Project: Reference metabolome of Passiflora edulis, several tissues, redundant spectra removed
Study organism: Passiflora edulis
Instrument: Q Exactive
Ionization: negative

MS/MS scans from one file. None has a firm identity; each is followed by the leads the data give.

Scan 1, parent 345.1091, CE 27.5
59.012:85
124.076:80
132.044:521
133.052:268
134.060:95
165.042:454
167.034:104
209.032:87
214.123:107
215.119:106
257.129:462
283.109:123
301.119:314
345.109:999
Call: Precursor loses CO2 to 301.119. Small ions: 165.042 C6H5N4O2-, 133.052 C6H5N4-.

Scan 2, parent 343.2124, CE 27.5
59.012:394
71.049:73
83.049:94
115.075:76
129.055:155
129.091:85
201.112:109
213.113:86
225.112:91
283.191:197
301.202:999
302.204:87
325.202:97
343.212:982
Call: Precursor loses C2H2O to 301.202, C2H4O2 to 283.191.

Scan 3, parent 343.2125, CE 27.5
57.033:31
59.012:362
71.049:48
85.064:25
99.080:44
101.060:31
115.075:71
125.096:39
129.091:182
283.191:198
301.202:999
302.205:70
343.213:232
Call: Precursor loses C2H2O to 301.202, C2H4O2 to 283.191.

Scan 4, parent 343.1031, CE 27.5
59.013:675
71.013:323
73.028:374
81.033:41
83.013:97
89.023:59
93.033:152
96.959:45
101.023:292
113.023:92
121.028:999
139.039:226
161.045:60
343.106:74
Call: Likely formula C15H20O9 ([M-H]-, ion C15H19O9-).

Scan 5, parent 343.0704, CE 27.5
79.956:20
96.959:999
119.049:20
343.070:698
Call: Likely inorganic or metal-containing ion.

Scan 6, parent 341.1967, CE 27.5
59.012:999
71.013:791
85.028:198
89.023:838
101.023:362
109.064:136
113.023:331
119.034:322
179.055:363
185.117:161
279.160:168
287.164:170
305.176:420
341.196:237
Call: Likely formula C18H30O6 ([M-H]-, ion C18H29O6-).

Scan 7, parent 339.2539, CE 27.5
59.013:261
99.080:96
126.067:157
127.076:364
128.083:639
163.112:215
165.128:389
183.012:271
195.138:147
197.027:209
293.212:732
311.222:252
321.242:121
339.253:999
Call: Likely formula C20H36O4 ([M-H]-, ion C20H35O4-).

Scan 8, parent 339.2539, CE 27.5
59.013:34
125.096:54
163.112:93
165.128:20
167.107:33
181.123:24
197.118:83
291.196:392 "C18H27O3- (loss of C2H8O)"
292.199:55
293.212:159 "C18H29O3- (loss of C2H6O)"
309.206:56
310.214:105
311.221:38
339.254:999 "C20H35O4- precursor"
Call: Likely formula C20H36O4 ([M-H]-, ion C20H35O4-).

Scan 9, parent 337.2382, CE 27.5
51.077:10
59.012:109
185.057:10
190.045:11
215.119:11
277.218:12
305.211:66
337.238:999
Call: Composition C20H33O4-; not identified further.

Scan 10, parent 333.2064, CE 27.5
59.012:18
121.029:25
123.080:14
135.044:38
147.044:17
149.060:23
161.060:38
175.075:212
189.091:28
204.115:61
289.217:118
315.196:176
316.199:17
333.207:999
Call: Tentative composition C20H29O4-.

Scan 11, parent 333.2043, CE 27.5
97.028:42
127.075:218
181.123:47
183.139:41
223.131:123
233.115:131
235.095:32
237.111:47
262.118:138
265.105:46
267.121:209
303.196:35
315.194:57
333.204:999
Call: Precursor loses H2O to 315.194, CH2O to 303.196.

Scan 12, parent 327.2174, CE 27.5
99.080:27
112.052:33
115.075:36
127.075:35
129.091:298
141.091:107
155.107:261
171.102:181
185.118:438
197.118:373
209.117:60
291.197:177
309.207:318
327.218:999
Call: Tentative composition C18H31O5-. This spectrum alone may not be enough to confirm it.

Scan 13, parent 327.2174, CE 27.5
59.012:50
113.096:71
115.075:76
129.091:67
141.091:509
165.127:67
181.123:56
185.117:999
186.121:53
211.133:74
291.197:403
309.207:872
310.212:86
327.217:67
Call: Tentative composition C18H31O5-. This spectrum alone may not be enough to confirm it.

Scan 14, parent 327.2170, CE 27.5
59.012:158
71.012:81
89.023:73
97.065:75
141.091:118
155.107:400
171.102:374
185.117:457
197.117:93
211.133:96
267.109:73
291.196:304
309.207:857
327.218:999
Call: Likely formula C18H32O5 ([M-H]-, ion C18H31O5-).

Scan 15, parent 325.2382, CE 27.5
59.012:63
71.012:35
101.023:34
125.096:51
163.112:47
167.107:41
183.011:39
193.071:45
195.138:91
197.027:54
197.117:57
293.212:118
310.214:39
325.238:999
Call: Tentative composition C19H33O4-. This spectrum alone may not be enough to confirm it.
